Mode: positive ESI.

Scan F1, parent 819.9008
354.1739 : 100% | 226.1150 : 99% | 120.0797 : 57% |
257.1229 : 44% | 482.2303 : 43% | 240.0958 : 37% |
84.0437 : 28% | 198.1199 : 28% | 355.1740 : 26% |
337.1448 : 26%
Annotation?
Low-mass fragments fit 84.0437 C4H6NO+. Commonly read as 84.0437 (glutamate or glutamine fragment), though other structures fit. Retention time: 253 s.

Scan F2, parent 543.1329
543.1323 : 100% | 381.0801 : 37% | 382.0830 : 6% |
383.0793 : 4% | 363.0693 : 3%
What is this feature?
Best ion formula, uncertain: C21H28NaO15+. Retention time: 15 s.
Peaks:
  543.1323 precursor
  363.0693 C15H16NaO9+

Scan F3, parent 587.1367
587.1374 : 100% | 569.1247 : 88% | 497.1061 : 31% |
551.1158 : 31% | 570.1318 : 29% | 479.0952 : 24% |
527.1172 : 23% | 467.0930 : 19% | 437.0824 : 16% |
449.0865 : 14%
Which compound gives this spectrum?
[M+Na]+ of C26H28O14; probably Schaftoside, O=c1cc(-c2ccc(O)cc2)oc2c(C3OCC(O)C(O)C3O)c(O)c(C3OC(CO)C(O)C(O)C3O)c(O)c12 or a near isomer. Class: Flavonoids. Retention time: 215 s.
Peaks:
  587.1374 precursor
  570.1318 C26H27NaO13+•
  569.1247 C26H26NaO13+
  437.0824 C21H18NaO9+
Ranked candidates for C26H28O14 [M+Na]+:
  Schaftoside, O=c1cc(-c2ccc(O)cc2)oc2c(C3OCC(O)C(O)C3O)c(O)c(C3OC(CO)C(O)C(O)C3O)c(O)c12 0.36
  Isoschaftoside, O=c1cc(-c2ccc(O)cc2)oc2c(C3OC(CO)C(O)C(O)C3O)c(O)c(C3OCC(O)C(O)C3O)c(O)c12 0.15
  Apigenin 6-C-glucoside 8-C-arabinoside, O=c1cc(-c2ccc(O)cc2)oc2c(C3OC(CO)C(O)C3O)c(O)c(C3OC(CO)C(O)C(O)C3O)c(O)c12 0.11
  COc1ccc(-c2cc(=O)c3c(O)c(C4OCC(O)C(O)C4O)c(O)c(C4OCC(O)C(O)C4O)c3o2)cc1O 0.05
  O=c1cc(-c2ccc(O)cc2)oc2c(C3OC(CO)C(O)C(O)C3O)c(O)c(C3OC(CO)C(O)C3O)c(O)c12 0.03
  something else 0.30

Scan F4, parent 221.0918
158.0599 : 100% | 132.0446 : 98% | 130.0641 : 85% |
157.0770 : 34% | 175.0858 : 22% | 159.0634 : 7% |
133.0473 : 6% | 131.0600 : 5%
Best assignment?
[M+H]+ of C11H12N2O3; best candidate, uncertain: Oxindolylalanine, NC(CC1C(=O)Nc2ccccc21)C(=O)O. Retention time: 34 s.
Peaks:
  175.0858 C10H11N2O+
  158.0599 C10H8NO+
  132.0446 C8H6NO+
  131.0600 C8H7N2+
  130.0641 C9H8N+
Ranked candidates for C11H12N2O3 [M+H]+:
  Oxindolylalanine, NC(CC1C(=O)Nc2ccccc21)C(=O)O 0.56
  O=C(O)C1CC2c3ccccc3NOC2N1 0.06
  O=C(O)C1CC2(O)c3ccccc3NC2N1 0.05
  something else 0.33

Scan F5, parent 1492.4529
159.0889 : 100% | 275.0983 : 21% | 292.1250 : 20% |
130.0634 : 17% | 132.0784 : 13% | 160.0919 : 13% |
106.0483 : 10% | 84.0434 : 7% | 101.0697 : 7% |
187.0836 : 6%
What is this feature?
Low-mass fragments fit 101.0697 C4H9N2O+. Retention time: 271 s.

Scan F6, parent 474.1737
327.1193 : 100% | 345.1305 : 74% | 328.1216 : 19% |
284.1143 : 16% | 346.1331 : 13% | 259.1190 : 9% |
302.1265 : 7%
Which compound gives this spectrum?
[M+H]+ of C20H23N7O7, probably Folinic acid, Nc1nc(=O)c2c([nH]1)NCC(CNc1ccc(C(=O)NC(CCC(=O)O)C(=O)O)cc1)N2C=O. Class: Carboxylic acids and derivatives. Retention time: 64 s.
Peaks:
  345.1305 C15H17N6O4+
  284.1143 C14H14N5O2+
  259.1190 C13H15N4O2+
Ranked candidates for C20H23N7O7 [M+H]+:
  Folinic acid, Nc1nc(=O)c2c([nH]1)NCC(CNc1ccc(C(=O)NC(CCC(=O)O)C(=O)O)cc1)N2C=O 0.75
  CN1C(=O)c2nc(N)nc(=O)n2CC1CNc1ccc(C(=O)NC(CCC(=O)O)C(=O)O)cc1 0.05
  10-Formyltetrahydrofolate, Nc1nc2c(c(=O)[nH]1)NC(CN(C=O)c1ccc(C(=O)NC(CCC(=O)O)C(=O)O)cc1)CN2 0.03
  something else 0.17

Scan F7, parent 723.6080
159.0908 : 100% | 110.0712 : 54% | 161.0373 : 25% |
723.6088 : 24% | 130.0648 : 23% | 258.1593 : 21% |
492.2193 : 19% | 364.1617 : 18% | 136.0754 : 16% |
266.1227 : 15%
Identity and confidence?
Low-mass fragments fit 159.0908 C10H11N2+, 130.0648 C9H8N+. Commonly read as 159.0908 (tryptophan immonium), 130.0648 (indole methylene), though other structures fit. Retention time: 195 s.

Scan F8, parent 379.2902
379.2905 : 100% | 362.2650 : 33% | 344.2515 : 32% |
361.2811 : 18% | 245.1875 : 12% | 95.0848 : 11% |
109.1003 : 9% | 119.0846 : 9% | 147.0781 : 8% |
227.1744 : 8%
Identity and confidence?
Losses from the precursor: NH3 to 362.2650, H2O + NH3 to 344.2515. Low-mass fragments fit 119.0846 C9H11+, 109.1003 C8H13+, 95.0848 C7H11+. Retention time: 315 s.

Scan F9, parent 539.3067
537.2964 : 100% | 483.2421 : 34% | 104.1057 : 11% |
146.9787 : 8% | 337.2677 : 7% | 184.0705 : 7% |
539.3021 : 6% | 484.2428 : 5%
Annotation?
Losses from the precursor: C4H8 to 483.2421. Low-mass fragments fit 104.1057 C5H14NO+. Retention time: 412 s.

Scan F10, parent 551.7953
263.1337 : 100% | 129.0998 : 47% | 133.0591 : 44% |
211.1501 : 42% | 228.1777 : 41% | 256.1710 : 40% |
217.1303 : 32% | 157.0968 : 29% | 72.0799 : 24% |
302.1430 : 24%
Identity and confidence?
Low-mass fragments fit 72.0799 C4H10N+. Retention time: 226 s.

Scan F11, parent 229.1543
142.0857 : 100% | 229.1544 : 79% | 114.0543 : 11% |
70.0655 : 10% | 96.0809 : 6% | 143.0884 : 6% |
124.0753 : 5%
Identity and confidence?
[M]+ of C11H21N2O3; best candidate, uncertain: Tmap, CC(C(=O)N1CCCC1C(=O)[O-])[N+](C)(C)C. Retention time: 21 s.
Peaks:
  229.1544 precursor
  142.0857 C7H12NO2+
  124.0753 C7H10NO+
  114.0543 C5H8NO2+
  96.0809 C6H10N+
  70.0655 C4H8N+
Ranked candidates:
  Tmap, CC(C(=O)N1CCCC1C(=O)[O-])[N+](C)(C)C as [M]+ 0.69
  C[N+](C)(C)CCC(=O)N1CCCC1C(=O)O as [M]+ (in silico) 0.03
  something else 0.28

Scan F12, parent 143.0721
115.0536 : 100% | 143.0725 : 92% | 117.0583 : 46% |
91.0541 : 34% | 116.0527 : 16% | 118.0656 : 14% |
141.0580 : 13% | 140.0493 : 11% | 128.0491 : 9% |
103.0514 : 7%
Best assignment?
Low-mass fragments fit 128.0491 C9H6N+, 115.0536 C9H7+, 91.0541 C7H7+. Commonly read as 91.0541 (benzyl or tropylium), though other structures fit. Retention time: 60 s.

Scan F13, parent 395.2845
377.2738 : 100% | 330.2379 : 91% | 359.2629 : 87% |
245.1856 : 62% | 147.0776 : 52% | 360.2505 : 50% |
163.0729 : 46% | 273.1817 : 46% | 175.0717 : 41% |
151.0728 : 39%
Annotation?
Losses from the precursor: H2O to 377.2738, 2 H2O to 359.2629. Retention time: 316 s.

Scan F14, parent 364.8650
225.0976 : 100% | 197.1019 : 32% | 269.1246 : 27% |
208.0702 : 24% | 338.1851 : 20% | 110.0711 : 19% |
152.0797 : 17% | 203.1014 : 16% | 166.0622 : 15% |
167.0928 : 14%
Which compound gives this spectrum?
No confident match or formula. Retention time: 200 s.

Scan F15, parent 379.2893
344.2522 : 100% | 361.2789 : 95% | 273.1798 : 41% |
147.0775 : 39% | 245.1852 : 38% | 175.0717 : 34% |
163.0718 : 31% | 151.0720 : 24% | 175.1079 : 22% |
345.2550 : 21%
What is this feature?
Losses from the precursor: H2O to 361.2789, H2O + NH3 to 344.2522. Retention time: 319 s.

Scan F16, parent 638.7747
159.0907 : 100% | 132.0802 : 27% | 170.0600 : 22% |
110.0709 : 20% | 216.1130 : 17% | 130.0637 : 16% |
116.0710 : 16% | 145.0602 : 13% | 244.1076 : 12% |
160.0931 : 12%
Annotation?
Low-mass fragments fit 159.0907 C10H11N2+, 145.0602 C5H9N2O3+, 132.0802 C9H10N+, 116.0710 C5H10NO2+. Commonly read as 159.0907 (tryptophan immonium), though other structures fit. Retention time: 220 s.

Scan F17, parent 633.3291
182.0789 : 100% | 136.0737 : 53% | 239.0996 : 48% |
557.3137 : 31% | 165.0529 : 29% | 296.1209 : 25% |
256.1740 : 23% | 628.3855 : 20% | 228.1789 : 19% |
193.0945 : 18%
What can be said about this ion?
No confident match or formula. Retention time: 238 s.

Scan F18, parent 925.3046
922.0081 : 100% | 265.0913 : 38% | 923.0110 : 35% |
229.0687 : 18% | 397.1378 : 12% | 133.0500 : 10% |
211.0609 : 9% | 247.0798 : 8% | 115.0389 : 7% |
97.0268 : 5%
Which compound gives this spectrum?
Best ion formula, uncertain: C35H57O28+. Some main peaks are unassigned, so the spectrum may be mixed. Retention time: 165 s.

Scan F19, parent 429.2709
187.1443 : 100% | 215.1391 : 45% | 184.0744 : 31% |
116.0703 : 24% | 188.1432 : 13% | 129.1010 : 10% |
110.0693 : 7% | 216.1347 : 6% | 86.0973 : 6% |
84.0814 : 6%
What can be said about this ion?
Low-mass fragments fit 116.0703 C5H10NO2+, 86.0973 C5H12N+, 84.0814 C5H10N+. Retention time: 208 s.

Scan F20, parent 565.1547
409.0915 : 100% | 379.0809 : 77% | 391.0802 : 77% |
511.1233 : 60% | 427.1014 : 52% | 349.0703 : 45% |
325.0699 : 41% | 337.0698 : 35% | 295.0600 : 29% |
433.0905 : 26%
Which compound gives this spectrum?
Ion formula C26H29O14+; adduct and structure open. Class: Flavonoids. Retention time: 208 s.
Peaks:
  511.1233 C26H23O11+
  433.0905 C24H17O8+
  427.1014 C22H19O9+
  337.0698 C19H13O6+
  325.0699 C18H13O6+
  295.0600 C17H11O5+

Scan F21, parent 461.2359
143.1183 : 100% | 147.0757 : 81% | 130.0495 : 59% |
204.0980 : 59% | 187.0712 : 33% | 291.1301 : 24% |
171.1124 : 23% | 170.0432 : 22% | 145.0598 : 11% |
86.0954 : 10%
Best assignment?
Low-mass fragments fit 147.0757 C5H11N2O3+, 145.0598 C5H9N2O3+, 143.1183 C7H15N2O+, 130.0495 C5H8NO3+, 86.0954 C5H12N+. Retention time: 25 s.

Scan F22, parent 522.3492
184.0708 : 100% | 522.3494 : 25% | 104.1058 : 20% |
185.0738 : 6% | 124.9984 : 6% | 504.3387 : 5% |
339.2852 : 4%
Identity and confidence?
Best ion formula, uncertain: C24H54NNaO7P+. Another ion of the same compound would help confirm this. Retention time: 430 s.
Peaks:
  522.3494 precursor
  504.3387 C24H52NNaO6P+
  339.2852 C19H40NaO3+
  104.1058 C5H14NO+

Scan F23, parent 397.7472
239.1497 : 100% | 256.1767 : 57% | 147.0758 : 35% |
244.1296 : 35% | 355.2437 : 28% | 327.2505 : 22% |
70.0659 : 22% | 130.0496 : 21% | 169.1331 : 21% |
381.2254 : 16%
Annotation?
Low-mass fragments fit 147.0758 C5H11N2O3+, 130.0496 C5H8NO3+, 70.0659 C4H8N+. Commonly read as 70.0659 (proline immonium), though other structures fit. Retention time: 207 s.

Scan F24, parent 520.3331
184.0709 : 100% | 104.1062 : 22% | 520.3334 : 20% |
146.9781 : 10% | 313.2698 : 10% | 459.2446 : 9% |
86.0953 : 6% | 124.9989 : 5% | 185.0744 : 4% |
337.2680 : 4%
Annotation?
Low-mass fragments fit 104.1062 C5H14NO+, 86.0953 C5H12N+. Commonly read as 104.1062 (choline), though other structures fit. Retention time: 416 s.

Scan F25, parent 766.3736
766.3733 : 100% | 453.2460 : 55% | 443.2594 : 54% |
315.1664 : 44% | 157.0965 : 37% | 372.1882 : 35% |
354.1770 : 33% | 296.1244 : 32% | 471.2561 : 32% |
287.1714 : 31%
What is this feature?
Likely formula C33H51N9O12 ([M+H]+, ion C33H52N9O12+). Class: Polypeptides. Retention time: 203 s.
Peaks:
  766.3733 precursor
  157.0965 C7H13N2O2+
Ranked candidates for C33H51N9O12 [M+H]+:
  CC(C)C(N)C(=O)NCC(=O)NCC(=O)NC(C(=O)NCC(=O)NC(C(=O)NCC(=O)NCC(=O)NC(Cc1ccc(O)cc1)C(=O)O)C(C)C)C(C)O (in silico) 0.09
  CC(C)C(NC(=O)CN)C(=O)NCC(=O)NC(C(=O)NCC(=O)NC(C(=O)NCC(=O)NCC(=O)NC(Cc1ccc(O)cc1)C(=O)O)C(C)C)C(C)O (in silico) 0.03
  something else 0.88

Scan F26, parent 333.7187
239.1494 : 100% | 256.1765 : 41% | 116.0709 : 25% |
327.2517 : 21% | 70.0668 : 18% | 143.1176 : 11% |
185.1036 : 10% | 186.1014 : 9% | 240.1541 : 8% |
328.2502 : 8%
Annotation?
Low-mass fragments fit 116.0709 C5H10NO2+. Retention time: 218 s.

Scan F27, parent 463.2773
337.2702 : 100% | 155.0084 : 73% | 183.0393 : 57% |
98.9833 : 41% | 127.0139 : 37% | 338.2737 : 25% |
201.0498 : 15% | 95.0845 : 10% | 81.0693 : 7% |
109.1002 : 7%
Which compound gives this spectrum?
Low-mass fragments fit 109.1002 C8H13+, 81.0693 C6H9+. Retention time: 448 s.

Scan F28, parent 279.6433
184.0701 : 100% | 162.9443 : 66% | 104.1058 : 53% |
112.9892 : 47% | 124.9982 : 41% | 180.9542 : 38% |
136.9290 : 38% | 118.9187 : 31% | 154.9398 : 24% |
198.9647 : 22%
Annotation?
Unassigned. Retention time: 411 s.

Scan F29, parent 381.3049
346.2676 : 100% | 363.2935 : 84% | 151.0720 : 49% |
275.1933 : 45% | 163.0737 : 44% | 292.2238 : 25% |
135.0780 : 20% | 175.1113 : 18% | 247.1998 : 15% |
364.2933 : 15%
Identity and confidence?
Losses from the precursor: H2O to 363.2935, H2O + NH3 to 346.2676. Retention time: 336 s.

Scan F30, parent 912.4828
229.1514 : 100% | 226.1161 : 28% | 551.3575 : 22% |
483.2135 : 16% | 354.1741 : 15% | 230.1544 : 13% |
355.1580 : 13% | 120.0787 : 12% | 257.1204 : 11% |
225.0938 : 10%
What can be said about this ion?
Unknown. Retention time: 249 s.

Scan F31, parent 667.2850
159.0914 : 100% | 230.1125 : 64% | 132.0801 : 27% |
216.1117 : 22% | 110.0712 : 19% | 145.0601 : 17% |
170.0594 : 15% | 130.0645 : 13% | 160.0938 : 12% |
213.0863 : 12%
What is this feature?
Low-mass fragments fit 145.0601 C5H9N2O3+, 132.0801 C9H10N+, 130.0645 C9H8N+. Retention time: 216 s.

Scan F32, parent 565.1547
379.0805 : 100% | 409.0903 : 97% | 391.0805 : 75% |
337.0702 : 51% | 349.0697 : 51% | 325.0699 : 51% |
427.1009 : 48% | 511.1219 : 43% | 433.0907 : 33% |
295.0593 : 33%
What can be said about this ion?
Ion formula C26H29O14+; adduct and structure open. Class: Flavonoids. Retention time: 210 s.
Peaks:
  511.1219 C26H23O11+
  433.0907 C24H17O8+
  427.1009 C22H19O9+
  337.0702 C19H13O6+
  325.0699 C18H13O6+
  295.0593 C17H11O5+

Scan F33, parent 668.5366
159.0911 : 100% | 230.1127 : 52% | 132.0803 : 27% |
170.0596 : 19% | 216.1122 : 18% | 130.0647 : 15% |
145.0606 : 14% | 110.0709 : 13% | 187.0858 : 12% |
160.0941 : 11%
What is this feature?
Low-mass fragments fit 159.0911 C10H11N2+, 132.0803 C9H10N+, 130.0647 C9H8N+. Commonly read as 159.0911 (tryptophan immonium), 130.0647 (indole methylene), though other structures fit. Retention time: 219 s.

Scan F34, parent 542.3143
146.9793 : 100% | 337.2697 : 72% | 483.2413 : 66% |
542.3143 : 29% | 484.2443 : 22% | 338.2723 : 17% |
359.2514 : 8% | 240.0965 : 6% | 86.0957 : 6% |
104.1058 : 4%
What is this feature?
Best ion formula, uncertain: C28H48NO7S+. This spectrum alone may not be enough to confirm it. Retention time: 403 s.
Peaks:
  542.3143 precursor
  483.2413 C25H39O7S+
  146.9793 C3HNO6+•
  104.1058 C5H14NO+
  86.0957 C5H12N+

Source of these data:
Source given for the study: food metagenome
Acquired on: maXis
Preparation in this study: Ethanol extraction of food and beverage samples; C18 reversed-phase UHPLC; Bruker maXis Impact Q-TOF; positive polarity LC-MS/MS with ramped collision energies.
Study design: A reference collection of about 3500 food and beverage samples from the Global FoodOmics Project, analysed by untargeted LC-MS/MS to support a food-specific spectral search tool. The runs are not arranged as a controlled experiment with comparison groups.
Sample metadata: extract: ethanol; material: food and beverage; method: C18 RP-UHPLC, Bruker maXis Impact Q-TOF, positive mode LC-MS/MS
Title: Global Foodomics dataset 3500
